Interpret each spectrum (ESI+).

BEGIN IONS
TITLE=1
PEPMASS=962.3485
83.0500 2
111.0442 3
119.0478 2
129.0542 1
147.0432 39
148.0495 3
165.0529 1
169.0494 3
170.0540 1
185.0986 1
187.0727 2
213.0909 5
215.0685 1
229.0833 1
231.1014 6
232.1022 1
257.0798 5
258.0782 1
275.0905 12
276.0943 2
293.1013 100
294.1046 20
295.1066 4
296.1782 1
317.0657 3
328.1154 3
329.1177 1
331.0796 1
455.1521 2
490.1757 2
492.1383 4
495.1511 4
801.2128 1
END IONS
Ion formula probably C42H60NO24+. tR 283 s.
Peaks:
  m/z 147.0432 C9H7O2+
  m/z 213.0909 C14H13O2+
  m/z 231.1014 C14H15O3+
  m/z 257.0798 C15H13O4+
  m/z 275.0905 C15H15O5+
  m/z 293.1013 C15H17O6+

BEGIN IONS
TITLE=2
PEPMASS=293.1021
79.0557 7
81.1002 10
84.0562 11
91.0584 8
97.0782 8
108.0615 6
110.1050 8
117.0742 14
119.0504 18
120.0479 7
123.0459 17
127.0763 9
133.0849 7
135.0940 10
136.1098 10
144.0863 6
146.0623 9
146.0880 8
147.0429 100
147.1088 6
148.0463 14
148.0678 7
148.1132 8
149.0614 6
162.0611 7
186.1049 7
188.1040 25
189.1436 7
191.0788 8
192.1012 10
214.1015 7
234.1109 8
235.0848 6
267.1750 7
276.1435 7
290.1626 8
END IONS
Ion formula probably C15H17O6+. Possibly formed in the source. tR 277 s.
Peaks:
  m/z 79.0557 C6H7+
  m/z 119.0504 C8H7O+
  m/z 127.0763 C7H11O2+
  m/z 147.0429 C9H7O2+

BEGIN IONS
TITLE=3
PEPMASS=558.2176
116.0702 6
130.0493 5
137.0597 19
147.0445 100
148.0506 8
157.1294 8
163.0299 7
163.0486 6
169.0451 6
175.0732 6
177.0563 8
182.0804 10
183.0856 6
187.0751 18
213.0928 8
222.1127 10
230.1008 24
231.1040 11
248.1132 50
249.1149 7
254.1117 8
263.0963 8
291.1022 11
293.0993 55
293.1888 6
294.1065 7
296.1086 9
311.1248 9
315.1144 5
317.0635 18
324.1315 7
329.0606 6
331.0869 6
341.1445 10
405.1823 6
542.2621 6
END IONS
Likely formula C25H35NO13 ([M+H]+, ion C25H36NO13+). This scan alone may not settle the call. tR 278 s.
Peaks:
  m/z 116.0702 C5H10NO2+
  m/z 130.0493 C5H8NO3+
  m/z 137.0597 C8H9O2+
  m/z 147.0445 C9H7O2+
  m/z 182.0804 C9H12NO3+
  m/z 183.0856 C6H15O6+
  m/z 187.0751 C12H11O2+
  m/z 213.0928 C14H13O2+
  m/z 222.1127 C12H16NO3+
  m/z 230.1008 C10H16NO5+
  m/z 248.1132 C10H18NO6+
  m/z 291.1022 C19H15O3+
  m/z 293.0993 C15H17O6+
  m/z 293.1888 C21H25O+
  m/z 296.1086 C21H14NO+
  m/z 324.1315 C12H22NO9+
  m/z 331.0869 C10H19O12+
  m/z 341.1445 C13H25O10+

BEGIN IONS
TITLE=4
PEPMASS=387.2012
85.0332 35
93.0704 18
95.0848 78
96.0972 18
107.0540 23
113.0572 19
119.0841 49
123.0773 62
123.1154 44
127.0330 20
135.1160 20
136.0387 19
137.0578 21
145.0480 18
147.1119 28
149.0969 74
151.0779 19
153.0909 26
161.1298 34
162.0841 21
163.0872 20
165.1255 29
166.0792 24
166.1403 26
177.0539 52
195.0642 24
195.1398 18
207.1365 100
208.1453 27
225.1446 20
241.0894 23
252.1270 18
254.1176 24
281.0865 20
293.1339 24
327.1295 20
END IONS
Likely formula C19H30O8 ([M+H]+, ion C19H31O8+). Class: Fatty Acyls. tR 274 s.
Candidates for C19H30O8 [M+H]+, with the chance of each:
  Macarangioside D, CC(C=CC1C(CO)=CC(=O)CC1(C)C)OC1OC(CO)C(O)C(O)C1O (0.14)
  CC1=CC(=O)CC(C)(C)C1=CC(O)C(C)OC1OC(CO)C(O)C(O)C1O (0.05)
  CC1=CC(=O)CC(C)(C)C1C=CC(CO)OC1OC(CO)C(O)C(O)C1O (0.05)
  CC1=C(C=CC(C)OC2OC(CO)C(O)C(O)C2O)C(C)(C)CC(=O)C1O (0.04)
  none of these (0.72)
Peaks:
  m/z 93.0704 C7H9+
  m/z 95.0848 C7H11+
  m/z 119.0841 C9H11+
  m/z 123.1154 C9H15+
  m/z 135.1160 C10H15+
  m/z 145.0480 C6H9O4+
  m/z 149.0969 C10H13O+
  m/z 153.0909 C9H13O2+
  m/z 165.1255 C11H17O+
  m/z 177.0539 C10H9O3+
  m/z 195.0642 C10H11O4+
  m/z 207.1365 C13H19O2+
  m/z 241.0894 C8H17O8+

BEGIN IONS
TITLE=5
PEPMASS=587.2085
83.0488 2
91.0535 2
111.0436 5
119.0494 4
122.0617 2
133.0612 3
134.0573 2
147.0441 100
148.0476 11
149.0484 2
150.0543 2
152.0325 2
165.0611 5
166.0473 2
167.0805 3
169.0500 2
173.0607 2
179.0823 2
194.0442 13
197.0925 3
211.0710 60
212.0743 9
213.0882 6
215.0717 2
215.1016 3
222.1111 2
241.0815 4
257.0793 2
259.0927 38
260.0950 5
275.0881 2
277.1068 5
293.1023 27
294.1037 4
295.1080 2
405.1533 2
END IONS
Formula candidates: C25H35N2O14+ 0.17. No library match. tR 277 s.

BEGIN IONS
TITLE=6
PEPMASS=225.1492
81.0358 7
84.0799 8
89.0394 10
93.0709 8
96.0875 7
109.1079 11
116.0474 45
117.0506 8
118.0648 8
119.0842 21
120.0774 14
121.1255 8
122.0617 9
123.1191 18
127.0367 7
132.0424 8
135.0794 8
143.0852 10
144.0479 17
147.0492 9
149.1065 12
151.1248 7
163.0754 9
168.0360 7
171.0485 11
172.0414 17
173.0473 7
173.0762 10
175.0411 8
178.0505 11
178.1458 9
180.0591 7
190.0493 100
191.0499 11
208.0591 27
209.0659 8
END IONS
By mass alone: 93.0709 C7H9+. Formula: undetermined. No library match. tR 274 s.

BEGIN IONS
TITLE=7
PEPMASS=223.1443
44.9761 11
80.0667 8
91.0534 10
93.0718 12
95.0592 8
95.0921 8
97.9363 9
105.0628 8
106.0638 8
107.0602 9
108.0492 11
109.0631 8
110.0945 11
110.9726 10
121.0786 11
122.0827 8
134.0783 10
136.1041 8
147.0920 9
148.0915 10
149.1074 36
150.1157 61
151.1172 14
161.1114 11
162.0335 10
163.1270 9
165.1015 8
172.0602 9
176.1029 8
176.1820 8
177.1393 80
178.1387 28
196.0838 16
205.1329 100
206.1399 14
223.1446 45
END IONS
Ion formula probably C12H19N2O2+. tR 269 s.
Peaks:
  m/z 91.0534 C7H7+
  m/z 95.0592 C5H7N2+
  m/z 106.0638 C7H8N+
  m/z 107.0602 C6H7N2+
  m/z 109.0631 C7H9O+
  m/z 147.0920 C9H11N2+ (loss of C3H8O2)
  m/z 149.1074 C9H13N2+ (loss of C3H6O2)
  m/z 165.1015 C9H13N2O+ (loss of C3H6O)
  m/z 177.1393 C11H17N2+ (loss of CH2O2)
  m/z 205.1329 C12H17N2O+ (loss of H2O)
  m/z 223.1446 C12H19N2O2+ (precursor)

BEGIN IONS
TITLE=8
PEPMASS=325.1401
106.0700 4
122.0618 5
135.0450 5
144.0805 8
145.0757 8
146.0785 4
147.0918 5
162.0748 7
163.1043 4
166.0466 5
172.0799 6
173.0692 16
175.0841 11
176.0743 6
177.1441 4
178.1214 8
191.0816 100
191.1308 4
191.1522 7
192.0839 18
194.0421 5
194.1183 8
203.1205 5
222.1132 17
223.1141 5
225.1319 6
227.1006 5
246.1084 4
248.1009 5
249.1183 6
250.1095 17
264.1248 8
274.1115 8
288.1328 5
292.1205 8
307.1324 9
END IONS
Likely formula C15H20N2O6 ([M+H]+, ion C15H21N2O6+). This scan alone may not settle the call. tR 270 s.
Candidates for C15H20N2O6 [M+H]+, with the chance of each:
  Quinoxalinedione + 2Methyl +, Cc1cc2[nH]c(=O)c(=O)n(CC(O)C(O)C(O)CO)c2cc1C (0.31)
  Cc1cc2[nH]c(=O)c(=O)n(C(O)C(O)C(O)CCO)c2cc1C (in silico) (0.06)
  none of these (0.63)
Peaks:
  m/z 135.0450 C8H7O2+
  m/z 144.0805 C10H10N+
  m/z 145.0757 C9H9N2+
  m/z 147.0918 C9H11N2+
  m/z 162.0748 C6H12NO4+
  m/z 173.0692 C10H9N2O+
  m/z 178.1214 C11H16NO+
  m/z 191.0816 C10H11N2O2+
  m/z 191.1522 C12H19N2+
  m/z 194.1183 C11H16NO2+
  m/z 222.1132 C12H16NO3+
  m/z 227.1006 C10H15N2O4+ (loss of C5H6O2)
  m/z 250.1095 C13H16NO4+ (loss of C2H5NO2)
  m/z 264.1248 C14H18NO4+ (loss of CH3NO2)

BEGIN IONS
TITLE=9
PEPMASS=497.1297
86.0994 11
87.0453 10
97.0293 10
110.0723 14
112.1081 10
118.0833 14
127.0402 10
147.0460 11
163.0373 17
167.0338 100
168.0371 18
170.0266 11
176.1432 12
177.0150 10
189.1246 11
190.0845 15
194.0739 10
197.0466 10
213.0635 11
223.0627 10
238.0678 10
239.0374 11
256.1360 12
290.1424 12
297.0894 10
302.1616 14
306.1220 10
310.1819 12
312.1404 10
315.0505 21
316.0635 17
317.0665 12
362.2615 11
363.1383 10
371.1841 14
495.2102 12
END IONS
Precursor loses C6H12O6 to 317.0665. By mass alone: 87.0453 C4H7O2+. Formula: undetermined. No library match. tR 272 s.

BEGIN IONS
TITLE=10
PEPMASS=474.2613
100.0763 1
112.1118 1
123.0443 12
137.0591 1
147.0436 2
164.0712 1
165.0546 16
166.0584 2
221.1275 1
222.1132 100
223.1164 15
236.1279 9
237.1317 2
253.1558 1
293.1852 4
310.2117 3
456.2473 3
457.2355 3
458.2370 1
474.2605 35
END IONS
[M+H]+ of C25H35N3O6, probably Di-dihydrocaffeoyl spermidine, O=C(CCc1ccc(O)c(O)c1)NCCCCNCCCNC(=O)CCc1ccc(O)c(O)c1. Class: Phenols. tR 269 s.
Candidates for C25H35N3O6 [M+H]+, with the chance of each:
  Di-dihydrocaffeoyl spermidine, O=C(CCc1ccc(O)c(O)c1)NCCCCNCCCNC(=O)CCc1ccc(O)c(O)c1 (0.80)
  NCCCCN(CCCNC(=O)CCc1ccc(O)c(O)c1)C(=O)CCc1ccc(O)c(O)c1 (0.06)
  NCCCNCCCCN(C(=O)CCc1ccc(O)c(O)c1)C(=O)CCc1ccc(O)c(O)c1 (0.03)
  NCCCN(CCCCNC(=O)CCc1ccc(O)c(O)c1)C(=O)CCc1ccc(O)c(O)c1 (0.03)
  none of these (0.08)
Peaks:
  m/z 123.0443 C7H7O2+ (*Cc1ccc(O)c(O)c1)
  m/z 165.0546 C9H9O3+ (*C(=O)CCc1ccc(O)c(O)c1)
  m/z 222.1132 C12H16NO3+ (*CCCNC(=O)CCc1ccc(O)c(O)c1)
  m/z 236.1279 C13H18NO3+ (*CCCCNC(=O)CCc1ccc(O)c(O)c1)
  m/z 293.1852 C16H25N2O3+
  m/z 474.2605 C25H36N3O6+ (precursor)

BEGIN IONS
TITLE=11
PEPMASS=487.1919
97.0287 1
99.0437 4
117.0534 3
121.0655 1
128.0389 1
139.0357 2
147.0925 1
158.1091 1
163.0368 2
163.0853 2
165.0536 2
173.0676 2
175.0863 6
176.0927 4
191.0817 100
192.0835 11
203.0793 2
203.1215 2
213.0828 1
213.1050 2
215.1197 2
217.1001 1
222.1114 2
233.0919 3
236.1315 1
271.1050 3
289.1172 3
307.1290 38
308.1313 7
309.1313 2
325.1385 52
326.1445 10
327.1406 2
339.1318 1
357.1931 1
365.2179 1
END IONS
Likely formula C21H30N2O11 ([M+H]+, ion C21H31N2O11+). tR 270 s.
Peaks:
  m/z 175.0863 C10H11N2O+
  m/z 191.0817 C10H11N2O2+
  m/z 307.1290 C15H19N2O5+
  m/z 325.1385 C15H21N2O6+

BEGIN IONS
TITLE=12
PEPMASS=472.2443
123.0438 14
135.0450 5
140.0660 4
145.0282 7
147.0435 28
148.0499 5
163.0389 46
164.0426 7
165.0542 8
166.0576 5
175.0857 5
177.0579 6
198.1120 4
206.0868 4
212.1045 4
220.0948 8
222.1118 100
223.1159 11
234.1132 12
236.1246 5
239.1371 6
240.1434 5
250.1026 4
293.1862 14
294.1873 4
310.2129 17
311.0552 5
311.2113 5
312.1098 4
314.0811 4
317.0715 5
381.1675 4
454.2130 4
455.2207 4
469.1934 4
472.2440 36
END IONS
Tentatively O=C(C=Cc1ccc(O)c(O)c1)NCCCCNCCCNC(=O)CCc1ccc(O)c(O)c1 (C25H33N3O6, [M+H]+). Class: Phenols. tR 277 s.
Candidates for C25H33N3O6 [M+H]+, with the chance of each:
  O=C(C=Cc1ccc(O)c(O)c1)NCCCCNCCCNC(=O)CCc1ccc(O)c(O)c1 (0.58)
  none of these (0.42)
Peaks:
  m/z 123.0438 C7H7O2+
  m/z 135.0450 C8H7O2+
  m/z 145.0282 C9H5O2+
  m/z 147.0435 C9H7O2+
  m/z 148.0499 C7H6N3O+
  m/z 163.0389 C9H7O3+
  m/z 165.0542 C9H9O3+
  m/z 175.0857 C10H11N2O+
  m/z 222.1118 C12H16NO3+
  m/z 234.1132 C13H16NO3+
  m/z 236.1246 C8H18N3O5+
  m/z 239.1371 C12H19N2O3+
  m/z 240.1434 C9H22NO6+
  m/z 250.1026 C8H16N3O6+
  m/z 293.1862 C16H25N2O3+
  m/z 311.2113 C20H27N2O+
  m/z 455.2207 C25H31N2O6+ (loss of NH3)
  m/z 472.2440 C25H34N3O6+ (precursor)

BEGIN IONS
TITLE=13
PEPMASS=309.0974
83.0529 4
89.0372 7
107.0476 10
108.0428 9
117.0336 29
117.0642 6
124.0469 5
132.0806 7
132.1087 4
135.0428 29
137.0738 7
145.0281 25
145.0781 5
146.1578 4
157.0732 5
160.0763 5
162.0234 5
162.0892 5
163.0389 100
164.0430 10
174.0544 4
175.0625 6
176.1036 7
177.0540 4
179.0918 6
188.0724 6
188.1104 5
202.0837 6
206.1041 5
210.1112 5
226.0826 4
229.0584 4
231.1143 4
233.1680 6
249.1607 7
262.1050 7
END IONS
Ion formula probably C15H17O7+. tR 269 s.
Peaks:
  m/z 89.0372 C7H5+
  m/z 107.0476 C7H7O+
  m/z 117.0336 C8H5O+
  m/z 135.0428 C8H7O2+
  m/z 145.0281 C9H5O2+
  m/z 163.0389 C9H7O3+
  m/z 177.0540 C10H9O3+

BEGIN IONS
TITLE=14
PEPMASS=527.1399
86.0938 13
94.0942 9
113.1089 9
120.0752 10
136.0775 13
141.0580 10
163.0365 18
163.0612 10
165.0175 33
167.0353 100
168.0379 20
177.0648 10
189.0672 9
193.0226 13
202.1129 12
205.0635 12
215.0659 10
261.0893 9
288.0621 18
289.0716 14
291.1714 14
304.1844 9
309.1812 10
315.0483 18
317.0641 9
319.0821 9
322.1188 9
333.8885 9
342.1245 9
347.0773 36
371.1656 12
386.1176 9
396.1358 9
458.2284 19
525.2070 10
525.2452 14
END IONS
Likely formula C23H26O14 ([M+H]+, ion C23H27O14+). This scan alone may not settle the call. tR 268 s.
Peaks:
  m/z 163.0612 C6H11O5+
  m/z 165.0175 C8H5O4+
  m/z 167.0353 C8H7O4+
  m/z 205.0635 C15H9O+
  m/z 261.0893 C18H13O2+
  m/z 289.0716 C15H13O6+
  m/z 315.0483 C16H11O7+
  m/z 317.0641 C16H13O7+
  m/z 319.0821 C16H15O7+
  m/z 347.0773 C17H15O8+

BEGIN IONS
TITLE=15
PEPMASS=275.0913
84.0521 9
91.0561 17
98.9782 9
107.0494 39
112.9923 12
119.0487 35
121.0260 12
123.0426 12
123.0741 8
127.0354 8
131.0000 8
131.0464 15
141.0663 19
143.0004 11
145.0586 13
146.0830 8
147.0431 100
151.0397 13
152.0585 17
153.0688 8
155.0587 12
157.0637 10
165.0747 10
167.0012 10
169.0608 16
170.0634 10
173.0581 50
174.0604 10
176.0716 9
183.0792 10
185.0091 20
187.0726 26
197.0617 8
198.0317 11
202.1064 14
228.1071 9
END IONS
Likely formula C15H14O5 ([M+H]+, ion C15H15O5+). tR 283 s.
Peaks:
  m/z 107.0494 C7H7O+
  m/z 119.0487 C8H7O+
  m/z 123.0426 C7H7O2+
  m/z 147.0431 C9H7O2+
  m/z 151.0397 C8H7O3+
  m/z 153.0688 C12H9+
  m/z 157.0637 C11H9O+
  m/z 173.0581 C11H9O2+
  m/z 183.0792 C13H11O+ (loss of C2H4O4)

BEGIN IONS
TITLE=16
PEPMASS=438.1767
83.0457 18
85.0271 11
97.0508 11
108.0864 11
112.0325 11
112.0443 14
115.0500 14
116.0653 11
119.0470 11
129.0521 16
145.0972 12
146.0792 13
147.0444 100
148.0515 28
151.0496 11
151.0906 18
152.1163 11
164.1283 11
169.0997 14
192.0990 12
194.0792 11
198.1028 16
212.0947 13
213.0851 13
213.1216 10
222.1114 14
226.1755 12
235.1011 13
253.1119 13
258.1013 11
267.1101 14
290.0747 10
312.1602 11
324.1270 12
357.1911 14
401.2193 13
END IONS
Ion formula probably C21H28NO9+. tR 274 s.
Peaks:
  m/z 85.0271 C4H5O2+
  m/z 147.0444 C9H7O2+
  m/z 164.1283 C7H18NO3+
  m/z 169.0997 C13H13+
  m/z 194.0792 C10H12NO3+
  m/z 222.1114 C12H16NO3+
  m/z 312.1602 C19H22NO3+
  m/z 324.1270 C12H22NO9+

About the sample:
Sample origin: Solanum tuberosum
Mass spectrometer: maXis Impact
Flesh color: Purple
Treatment: Fries
Method: C18 reversed-phase, positive polarity, maXis Impact
Strain: All Blue
Material: potato tuber
Data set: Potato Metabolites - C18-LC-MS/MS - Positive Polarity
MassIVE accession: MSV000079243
